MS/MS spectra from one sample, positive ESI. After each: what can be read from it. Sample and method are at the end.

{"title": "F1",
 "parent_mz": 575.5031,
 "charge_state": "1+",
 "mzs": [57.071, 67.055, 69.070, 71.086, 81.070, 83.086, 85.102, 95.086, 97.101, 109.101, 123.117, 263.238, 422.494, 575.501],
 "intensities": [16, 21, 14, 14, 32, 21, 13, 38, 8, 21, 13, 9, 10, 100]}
C37H67O4+; most likely C37H68O5 as [M+H-H2O]+. No structure assigned. Elutes at 7.0 min.
Peak assignments: 575.501 = C37H67O4+ (precursor) | 263.238 = C18H31O+ | 123.117 = C9H15+ | 109.101 = C8H13+ | 97.101 = C7H13+ | 95.086 = C7H11+ | 85.102 = C6H13+ | 83.086 = C6H11+ | 81.070 = C6H9+ | 71.086 = C5H11+ | 69.070 = C5H9+ | 67.055 = C5H7+ | 57.071 = C4H9+

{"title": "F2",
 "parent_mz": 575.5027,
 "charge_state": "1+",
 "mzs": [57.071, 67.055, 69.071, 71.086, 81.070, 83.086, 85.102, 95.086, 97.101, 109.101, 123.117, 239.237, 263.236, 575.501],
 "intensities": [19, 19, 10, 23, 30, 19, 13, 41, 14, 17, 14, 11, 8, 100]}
C37H67O4+; most likely C37H68O5 as [M+H-H2O]+. No structure assigned. Elutes at 7.0 min.
Peak assignments: 575.501 = C37H67O4+ (precursor) | 239.237 = C16H31O+ | 123.117 = C9H15+ | 109.101 = C8H13+ | 97.101 = C7H13+ | 95.086 = C7H11+ | 85.102 = C6H13+ | 83.086 = C6H11+ | 81.070 = C6H9+ | 71.086 = C5H11+ | 69.071 = C5H9+ | 67.055 = C5H7+ | 57.071 = C4H9+

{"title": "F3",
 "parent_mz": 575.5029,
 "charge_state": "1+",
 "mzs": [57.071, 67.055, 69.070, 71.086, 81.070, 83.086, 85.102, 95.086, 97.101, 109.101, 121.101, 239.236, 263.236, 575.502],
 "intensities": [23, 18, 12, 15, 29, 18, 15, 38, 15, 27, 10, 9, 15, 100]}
C37H67O4+; most likely C37H68O5 as [M+H-H2O]+. No structure assigned. Elutes at 7.1 min.
Peak assignments: 575.502 = C37H67O4+ (precursor) | 263.236 = C18H31O+ | 239.236 = C16H31O+ | 121.101 = C9H13+ | 109.101 = C8H13+ | 97.101 = C7H13+ | 95.086 = C7H11+ | 85.102 = C6H13+ | 83.086 = C6H11+ | 81.070 = C6H9+ | 71.086 = C5H11+ | 69.070 = C5H9+ | 67.055 = C5H7+ | 57.071 = C4H9+

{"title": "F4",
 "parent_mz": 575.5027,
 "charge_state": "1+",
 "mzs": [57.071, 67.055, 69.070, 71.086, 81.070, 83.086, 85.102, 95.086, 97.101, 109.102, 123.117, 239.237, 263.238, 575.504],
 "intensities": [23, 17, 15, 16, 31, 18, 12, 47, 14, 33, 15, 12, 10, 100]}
C37H67O4+; most likely C37H68O5 as [M+H-H2O]+. No structure assigned. Elutes at 7.1 min.
Peak assignments: 575.504 = C37H67O4+ (precursor) | 263.238 = C18H31O+ | 239.237 = C16H31O+ | 123.117 = C9H15+ | 109.102 = C8H13+ | 97.101 = C7H13+ | 95.086 = C7H11+ | 85.102 = C6H13+ | 83.086 = C6H11+ | 81.070 = C6H9+ | 71.086 = C5H11+ | 69.070 = C5H9+ | 67.055 = C5H7+ | 57.071 = C4H9+

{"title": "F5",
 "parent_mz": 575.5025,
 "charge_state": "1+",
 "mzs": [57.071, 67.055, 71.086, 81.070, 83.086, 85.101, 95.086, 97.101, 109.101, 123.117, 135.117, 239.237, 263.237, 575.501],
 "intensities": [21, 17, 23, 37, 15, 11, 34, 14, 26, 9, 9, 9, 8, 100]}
C37H67O4+; most likely C37H68O5 as [M+H-H2O]+. No structure assigned. Elutes at 7.2 min.
Peak assignments: 575.501 = C37H67O4+ (precursor) | 263.237 = C18H31O+ | 239.237 = C16H31O+ | 135.117 = C10H15+ | 123.117 = C9H15+ | 109.101 = C8H13+ | 97.101 = C7H13+ | 95.086 = C7H11+ | 85.101 = C6H13+ | 83.086 = C6H11+ | 81.070 = C6H9+ | 71.086 = C5H11+ | 67.055 = C5H7+ | 57.071 = C4H9+

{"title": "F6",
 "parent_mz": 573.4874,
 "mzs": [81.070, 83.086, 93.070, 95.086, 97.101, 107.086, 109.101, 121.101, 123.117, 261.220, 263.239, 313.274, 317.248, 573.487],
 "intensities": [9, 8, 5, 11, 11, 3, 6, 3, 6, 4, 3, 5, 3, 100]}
Ion formula probably C37H65O4+. Elutes at 7.2 min.
Peak assignments: 573.487 = C37H65O4+ (precursor) | 317.248 = C21H33O2+ | 313.274 = C19H37O3+ | 263.239 = C18H31O+ | 261.220 = C18H29O+ | 123.117 = C9H15+ | 121.101 = C9H13+ | 109.101 = C8H13+ | 107.086 = C8H11+ | 97.101 = C7H13+ | 95.086 = C7H11+ | 93.070 = C7H9+ | 83.086 = C6H11+ | 81.070 = C6H9+

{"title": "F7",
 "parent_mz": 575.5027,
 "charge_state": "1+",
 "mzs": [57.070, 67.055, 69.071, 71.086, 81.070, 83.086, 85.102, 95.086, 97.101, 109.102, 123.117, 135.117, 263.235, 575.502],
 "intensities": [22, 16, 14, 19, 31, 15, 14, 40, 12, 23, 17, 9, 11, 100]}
C37H67O4+; most likely C37H68O5 as [M+H-H2O]+. No structure assigned. Elutes at 7.2 min.
Peak assignments: 575.502 = C37H67O4+ (precursor) | 135.117 = C10H15+ | 123.117 = C9H15+ | 109.102 = C8H13+ | 97.101 = C7H13+ | 95.086 = C7H11+ | 85.102 = C6H13+ | 83.086 = C6H11+ | 81.070 = C6H9+ | 71.086 = C5H11+ | 69.071 = C5H9+ | 67.055 = C5H7+ | 57.070 = C4H9+

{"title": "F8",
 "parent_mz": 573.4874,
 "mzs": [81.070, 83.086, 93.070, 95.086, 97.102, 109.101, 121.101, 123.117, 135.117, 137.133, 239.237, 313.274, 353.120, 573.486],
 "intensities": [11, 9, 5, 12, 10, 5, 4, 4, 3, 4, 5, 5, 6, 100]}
Ion formula probably C37H65O4+. Elutes at 7.2 min.
Peak assignments: 573.486 = C37H65O4+ (precursor) | 313.274 = C19H37O3+ | 239.237 = C16H31O+ | 137.133 = C10H17+ | 135.117 = C10H15+ | 123.117 = C9H15+ | 121.101 = C9H13+ | 109.101 = C8H13+ | 97.102 = C7H13+ | 95.086 = C7H11+ | 93.070 = C7H9+ | 83.086 = C6H11+ | 81.070 = C6H9+

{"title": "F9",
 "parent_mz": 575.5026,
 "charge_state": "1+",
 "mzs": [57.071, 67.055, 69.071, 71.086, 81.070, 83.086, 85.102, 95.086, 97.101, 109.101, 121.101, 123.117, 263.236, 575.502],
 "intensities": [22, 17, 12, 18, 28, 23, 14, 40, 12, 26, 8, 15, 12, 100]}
C37H67O4+; most likely C37H68O5 as [M+H-H2O]+. No structure assigned. Elutes at 7.2 min.
Peak assignments: 575.502 = C37H67O4+ (precursor) | 263.236 = C18H31O+ | 123.117 = C9H15+ | 121.101 = C9H13+ | 109.101 = C8H13+ | 97.101 = C7H13+ | 95.086 = C7H11+ | 85.102 = C6H13+ | 83.086 = C6H11+ | 81.070 = C6H9+ | 71.086 = C5H11+ | 69.071 = C5H9+ | 67.055 = C5H7+ | 57.071 = C4H9+

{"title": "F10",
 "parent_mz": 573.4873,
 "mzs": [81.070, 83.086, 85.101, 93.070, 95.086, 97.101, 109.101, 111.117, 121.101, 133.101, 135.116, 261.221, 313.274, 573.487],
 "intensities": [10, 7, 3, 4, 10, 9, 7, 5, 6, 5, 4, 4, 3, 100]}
Ion formula probably C37H65O4+. Elutes at 7.2 min.
Peak assignments: 573.487 = C37H65O4+ (precursor) | 313.274 = C19H37O3+ | 261.221 = C18H29O+ | 135.116 = C10H15+ | 133.101 = C10H13+ | 121.101 = C9H13+ | 111.117 = C8H15+ | 109.101 = C8H13+ | 97.101 = C7H13+ | 95.086 = C7H11+ | 93.070 = C7H9+ | 85.101 = C6H13+ | 83.086 = C6H11+ | 81.070 = C6H9+

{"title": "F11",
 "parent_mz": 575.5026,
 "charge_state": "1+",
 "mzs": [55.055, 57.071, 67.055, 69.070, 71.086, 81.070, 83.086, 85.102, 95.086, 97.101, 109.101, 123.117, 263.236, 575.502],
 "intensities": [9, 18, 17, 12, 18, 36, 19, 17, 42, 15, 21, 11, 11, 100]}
C37H67O4+; most likely C37H68O5 as [M+H-H2O]+. No structure assigned. Elutes at 7.2 min.
Peak assignments: 575.502 = C37H67O4+ (precursor) | 263.236 = C18H31O+ | 123.117 = C9H15+ | 109.101 = C8H13+ | 97.101 = C7H13+ | 95.086 = C7H11+ | 85.102 = C6H13+ | 83.086 = C6H11+ | 81.070 = C6H9+ | 71.086 = C5H11+ | 69.070 = C5H9+ | 67.055 = C5H7+ | 57.071 = C4H9+ | 55.055 = C4H7+

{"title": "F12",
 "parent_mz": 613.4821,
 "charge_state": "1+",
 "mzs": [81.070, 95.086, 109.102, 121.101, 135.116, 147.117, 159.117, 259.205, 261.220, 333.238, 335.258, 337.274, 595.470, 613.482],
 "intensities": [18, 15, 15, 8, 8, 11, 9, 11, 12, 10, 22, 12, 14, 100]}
C39H65O5+; most likely C39H64O5 as [M+H]+. No structure assigned. Elutes at 7.3 min.
Peak assignments: 613.482 = C39H65O5+ (precursor) | 595.470 = C39H63O4+ loss of H2O | 337.274 = C21H37O3+ | 335.258 = C21H35O3+ | 259.205 = C18H27O+ | 159.117 = C12H15+ | 147.117 = C11H15+ | 135.116 = C10H15+ | 121.101 = C9H13+ | 109.102 = C8H13+ | 95.086 = C7H11+ | 81.070 = C6H9+

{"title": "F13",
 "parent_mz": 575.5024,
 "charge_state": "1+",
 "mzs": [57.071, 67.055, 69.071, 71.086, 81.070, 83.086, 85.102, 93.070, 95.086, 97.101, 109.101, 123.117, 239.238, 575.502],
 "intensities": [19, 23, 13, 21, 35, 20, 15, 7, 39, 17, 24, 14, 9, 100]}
C37H67O4+; most likely C37H68O5 as [M+H-H2O]+. No structure assigned. Likely class: Glycerolipids. Elutes at 7.3 min.
Peak assignments: 575.502 = C37H67O4+ (precursor) | 239.238 = C16H31O+ | 123.117 = C9H15+ | 109.101 = C8H13+ | 97.101 = C7H13+ | 95.086 = C7H11+ | 93.070 = C7H9+ | 85.102 = C6H13+ | 83.086 = C6H11+ | 81.070 = C6H9+ | 71.086 = C5H11+ | 69.071 = C5H9+ | 67.055 = C5H7+ | 57.071 = C4H9+

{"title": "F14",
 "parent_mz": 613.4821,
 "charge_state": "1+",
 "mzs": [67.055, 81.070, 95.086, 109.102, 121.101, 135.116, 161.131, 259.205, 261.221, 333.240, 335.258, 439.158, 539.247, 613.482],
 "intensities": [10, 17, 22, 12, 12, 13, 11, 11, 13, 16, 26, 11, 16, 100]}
Ion formula probably C39H65O5+. Elutes at 7.3 min.
Peak assignments: 613.482 = C39H65O5+ (precursor) | 335.258 = C21H35O3+ | 261.221 = C18H29O+ | 259.205 = C18H27O+ | 135.116 = C10H15+ | 121.101 = C9H13+ | 109.102 = C8H13+ | 95.086 = C7H11+ | 81.070 = C6H9+ | 67.055 = C5H7+

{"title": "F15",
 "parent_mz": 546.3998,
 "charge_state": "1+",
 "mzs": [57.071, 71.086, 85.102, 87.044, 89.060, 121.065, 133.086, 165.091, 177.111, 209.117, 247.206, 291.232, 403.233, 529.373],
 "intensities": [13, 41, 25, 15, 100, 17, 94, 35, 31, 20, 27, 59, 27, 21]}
Tentatively CCCCCCCCCc1ccc(OCCOCCOCCOCCOCCOCCOCCO)cc1 or a related isomer (C29H52O8, [M+NH4]+). Elutes at 7.3 min.
Peak assignments: 529.373 = C29H53O8+ loss of NH3 | 403.233 = C20H35O8+ | 291.232 = C19H31O2+ | 247.206 = C17H27O+ | 209.117 = C12H17O3+ | 165.091 = C10H13O2+ | 121.065 = C8H9O+ | 87.044 = C4H7O2+ | 85.102 = C6H13+ | 71.086 = C5H11+ | 57.071 = C4H9+
Chance of each structure for C29H52O8 [M+NH4]+: CCCCCCCCCc1ccc(OCCOCCOCCOCCOCCOCCOCCO)cc1 21% | CCCCCCC(C)(C)c1ccc(OCCOCCOCCOCCOCCOCCOCCO)cc1 18% | not listed 61%

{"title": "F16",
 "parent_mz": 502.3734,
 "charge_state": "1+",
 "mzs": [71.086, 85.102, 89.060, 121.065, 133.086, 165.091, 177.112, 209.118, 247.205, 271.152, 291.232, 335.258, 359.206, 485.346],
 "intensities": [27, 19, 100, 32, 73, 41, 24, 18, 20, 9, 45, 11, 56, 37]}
Tentatively CCCCCCCCCc1ccc(OCCOCCOCCOCCOCCOCCO)cc1 or a related isomer (C27H48O7, [M+NH4]+). Elutes at 7.3 min.
Peak assignments: 485.346 = C27H49O7+ loss of NH3 | 359.206 = C18H31O7+ | 247.205 = C17H27O+ | 209.118 = C12H17O3+ | 165.091 = C10H13O2+ | 121.065 = C8H9O+ | 85.102 = C6H13+ | 71.086 = C5H11+
Chance of each structure for C27H48O7 [M+NH4]+: CCCCCCC(C)(C)c1ccc(OCCOCCOCCOCCOCCOCCO)cc1 21% | CCCCCCCCCc1ccc(OCCOCCOCCOCCOCCOCCO)cc1 14% | not listed 65%

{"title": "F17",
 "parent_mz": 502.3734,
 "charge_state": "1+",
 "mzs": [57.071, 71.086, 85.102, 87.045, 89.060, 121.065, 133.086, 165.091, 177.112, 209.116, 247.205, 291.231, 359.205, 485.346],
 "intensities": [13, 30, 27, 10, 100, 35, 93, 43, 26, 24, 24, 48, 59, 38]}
Tentatively CCCCCCCCCc1ccc(OCCOCCOCCOCCOCCOCCO)cc1 or a related isomer (C27H48O7, [M+NH4]+). Likely class: Benzene and substituted derivatives. Elutes at 7.4 min.
Peak assignments: 485.346 = C27H49O7+ loss of NH3 | 359.205 = C18H31O7+ | 247.205 = C17H27O+ | 209.116 = C12H17O3+ | 165.091 = C10H13O2+ | 121.065 = C8H9O+ | 87.045 = C4H7O2+ | 85.102 = C6H13+ | 71.086 = C5H11+ | 57.071 = C4H9+
Chance of each structure for C27H48O7 [M+NH4]+: CCCCCCC(C)(C)c1ccc(OCCOCCOCCOCCOCCOCCO)cc1 21% | CCCCCCCCCc1ccc(OCCOCCOCCOCCOCCOCCO)cc1 14% | not listed 65%

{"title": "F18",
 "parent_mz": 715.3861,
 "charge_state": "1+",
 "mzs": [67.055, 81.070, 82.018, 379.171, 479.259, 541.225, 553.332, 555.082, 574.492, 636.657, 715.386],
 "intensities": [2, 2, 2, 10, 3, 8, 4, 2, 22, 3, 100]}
Neutral losses: C6H10O5 to 553.332. Fragments with one fitting formula: 81.070 C6H9+, 67.055 C5H7+. Elutes at 7.4 min.

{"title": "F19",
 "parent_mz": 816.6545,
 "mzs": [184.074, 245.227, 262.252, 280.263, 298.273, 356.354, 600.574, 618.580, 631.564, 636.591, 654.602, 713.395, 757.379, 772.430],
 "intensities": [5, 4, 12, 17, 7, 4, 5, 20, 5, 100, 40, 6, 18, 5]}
Tentatively the lipid HexCer 40:1;O4 (C46H89NO10, [M+H]+). Elutes at 7.4 min.
Peak assignments: 654.602 = C40H80NO5+ | 636.591 = C40H78NO4+ | 618.580 = C40H76NO3+ | 356.354 = C22H46NO2+ | 298.273 = C18H36NO2+ | 280.263 = C18H34NO+ | 262.252 = C18H32N+

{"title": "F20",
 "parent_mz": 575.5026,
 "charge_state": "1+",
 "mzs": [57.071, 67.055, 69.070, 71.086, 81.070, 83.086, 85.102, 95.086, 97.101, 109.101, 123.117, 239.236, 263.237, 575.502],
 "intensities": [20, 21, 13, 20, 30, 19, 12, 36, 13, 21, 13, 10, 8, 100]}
C37H67O4+; most likely C37H68O5 as [M+H-H2O]+. No structure assigned. Elutes at 7.4 min.
Peak assignments: 575.502 = C37H67O4+ (precursor) | 263.237 = C18H31O+ | 239.236 = C16H31O+ | 123.117 = C9H15+ | 109.101 = C8H13+ | 97.101 = C7H13+ | 95.086 = C7H11+ | 85.102 = C6H13+ | 83.086 = C6H11+ | 81.070 = C6H9+ | 71.086 = C5H11+ | 69.070 = C5H9+ | 67.055 = C5H7+ | 57.071 = C4H9+

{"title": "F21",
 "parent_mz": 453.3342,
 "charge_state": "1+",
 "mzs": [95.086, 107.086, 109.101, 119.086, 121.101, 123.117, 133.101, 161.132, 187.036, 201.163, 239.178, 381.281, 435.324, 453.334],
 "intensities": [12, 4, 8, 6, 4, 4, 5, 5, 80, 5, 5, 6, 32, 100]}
Ion formula probably C28H46NaO3+. Elutes at 7.4 min.
Peak assignments: 453.334 = C28H46NaO3+ (precursor) | 435.324 = C28H44NaO2+ loss of H2O | 201.163 = C15H21+ | 187.036 = C9H8NaO3+ | 161.132 = C12H17+ | 133.101 = C10H13+ | 123.117 = C9H15+ | 121.101 = C9H13+ | 119.086 = C9H11+ | 109.101 = C8H13+ | 107.086 = C8H11+ | 95.086 = C7H11+

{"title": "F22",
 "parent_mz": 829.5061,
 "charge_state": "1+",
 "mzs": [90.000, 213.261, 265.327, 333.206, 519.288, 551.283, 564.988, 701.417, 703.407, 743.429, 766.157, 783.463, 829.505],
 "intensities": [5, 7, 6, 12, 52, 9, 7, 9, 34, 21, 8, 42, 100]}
Ion formula probably C42H73N2O14+. This ion alone may not settle the call. Elutes at 7.4 min.
Peak assignments: 829.505 = C42H73N2O14+ (precursor) | 783.463 = C40H67N2O13+ loss of C2H6O | 703.407 = C39H59O11+ | 701.417 = C39H59NO10+• | 333.206 = C20H29O4+

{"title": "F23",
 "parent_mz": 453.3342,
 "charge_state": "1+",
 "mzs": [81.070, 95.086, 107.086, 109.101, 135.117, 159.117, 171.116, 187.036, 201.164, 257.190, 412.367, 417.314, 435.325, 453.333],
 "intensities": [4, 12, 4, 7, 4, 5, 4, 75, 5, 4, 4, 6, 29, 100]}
Candidate ion formulas, none certain: C23H50O6P+, score 0.85; C28H46NaO3+, score 0.09. Top candidate: [M+H]+ of C23H49O6P. If C23H50O6P+: main product ions: 435.325 C23H48O5P+, 417.314 C23H46O4P+, 201.164 C15H21+, 187.036 C4H12O6P+, 171.116 C13H15+, 159.117 C12H15+, 135.117 C10H15+, 109.101 C8H13+, 107.086 C8H11+, 95.086 C7H11+, 81.070 C6H9+. Neutral losses: H2O to 435.325. Elutes at 7.4 min.

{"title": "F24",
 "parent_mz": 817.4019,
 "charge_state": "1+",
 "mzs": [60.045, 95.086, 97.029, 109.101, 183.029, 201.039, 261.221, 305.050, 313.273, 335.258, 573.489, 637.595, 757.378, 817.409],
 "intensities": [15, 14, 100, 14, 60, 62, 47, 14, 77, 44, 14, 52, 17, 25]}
Fragments with one fitting formula: 109.101 C8H13+, 97.029 C5H5O2+, 95.086 C7H11+, 60.045 C2H6NO+. Elutes at 7.4 min.

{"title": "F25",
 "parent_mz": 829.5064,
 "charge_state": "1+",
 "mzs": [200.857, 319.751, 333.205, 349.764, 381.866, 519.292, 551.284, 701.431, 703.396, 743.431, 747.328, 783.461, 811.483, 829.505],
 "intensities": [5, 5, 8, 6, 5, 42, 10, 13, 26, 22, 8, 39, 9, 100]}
Ion formula probably C42H73N2O14+. This ion alone may not settle the call. Elutes at 7.4 min.
Peak assignments: 829.505 = C42H73N2O14+ (precursor) | 783.461 = C40H67N2O13+ loss of C2H6O | 743.431 = C37H63N2O13+ loss of C5H10O | 519.292 = C24H43N2O10+

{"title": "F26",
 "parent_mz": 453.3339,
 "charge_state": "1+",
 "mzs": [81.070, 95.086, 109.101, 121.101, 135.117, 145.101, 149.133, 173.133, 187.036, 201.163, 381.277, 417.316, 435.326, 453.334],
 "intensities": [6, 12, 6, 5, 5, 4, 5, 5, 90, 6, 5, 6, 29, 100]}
Ion formula probably C28H46NaO3+. This scan alone may not settle the call. Elutes at 7.5 min.
Peak assignments: 453.334 = C28H46NaO3+ (precursor) | 435.326 = C28H44NaO2+ loss of H2O | 381.277 = C24H38NaO2+ loss of C4H8O | 201.163 = C15H21+ | 187.036 = C9H8NaO3+ | 173.133 = C13H17+ | 149.133 = C11H17+ | 145.101 = C11H13+ | 135.117 = C10H15+ | 121.101 = C9H13+ | 109.101 = C8H13+ | 95.086 = C7H11+ | 81.070 = C6H9+

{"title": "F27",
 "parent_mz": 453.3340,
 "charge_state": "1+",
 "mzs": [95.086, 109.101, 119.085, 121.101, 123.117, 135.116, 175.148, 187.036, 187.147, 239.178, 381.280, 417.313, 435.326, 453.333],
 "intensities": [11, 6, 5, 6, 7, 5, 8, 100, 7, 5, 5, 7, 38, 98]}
Ion formula probably C28H46NaO3+. This scan alone may not settle the call. Elutes at 7.5 min.
Peak assignments: 453.333 = C28H46NaO3+ (precursor) | 435.326 = C28H44NaO2+ loss of H2O | 187.147 = C14H19+ | 187.036 = C9H8NaO3+ | 175.148 = C13H19+ | 135.116 = C10H15+ | 123.117 = C9H15+ | 121.101 = C9H13+ | 119.085 = C9H11+ | 109.101 = C8H13+ | 95.086 = C7H11+

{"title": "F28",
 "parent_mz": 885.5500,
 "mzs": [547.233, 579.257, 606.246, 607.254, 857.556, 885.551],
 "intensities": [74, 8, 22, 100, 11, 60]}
Tentatively Pheophytin-b, C=Cc1c(C)c2cc3nc(c4c5[nH]c(cc6nc(cc1[nH]2)C(C=O)=C6CC)c(C)c5C(=O)C4C(=O)OC)C(CCC(=O)OCC=C(C)CCCC(C)CCCC(C)CCCC(C)C)C3C or a related isomer (C55H72N4O6, [M+H]+). Elutes at 7.5 min.
Peak assignments: 885.551 = C55H73N4O6+ (precursor) | 857.556 = C54H73N4O5+ loss of CO | 607.254 = C35H35N4O6+ | 606.246 = C35H34N4O6+• | 547.233 = C33H31N4O4+
Chance of each structure for C55H72N4O6 [M+H]+: Pheophytin-b, C=Cc1c(C)c2cc3nc(c4c5[nH]c(cc6nc(cc1[nH]2)C(C=O)=C6CC)c(C)c5C(=O)C4C(=O)OC)C(CCC(=O)OCC=C(C)CCCC(C)CCCC(C)CCCC(C)C)C3C 67% | not listed 33%

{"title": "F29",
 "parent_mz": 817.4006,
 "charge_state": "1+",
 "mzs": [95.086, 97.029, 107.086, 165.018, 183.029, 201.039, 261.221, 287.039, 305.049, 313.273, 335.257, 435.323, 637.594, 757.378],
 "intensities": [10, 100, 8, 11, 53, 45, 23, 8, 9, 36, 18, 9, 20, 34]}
Neutral losses: C2H4O2 to 757.378. Fragments with one fitting formula: 107.086 C8H11+, 97.029 C5H5O2+, 95.086 C7H11+. Elutes at 7.5 min.

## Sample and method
Species: Thuja occidentalis
Acquired on: Orbitrap Fusion
Material: leaf
Setting: botanical garden, adult live plants
Dataset: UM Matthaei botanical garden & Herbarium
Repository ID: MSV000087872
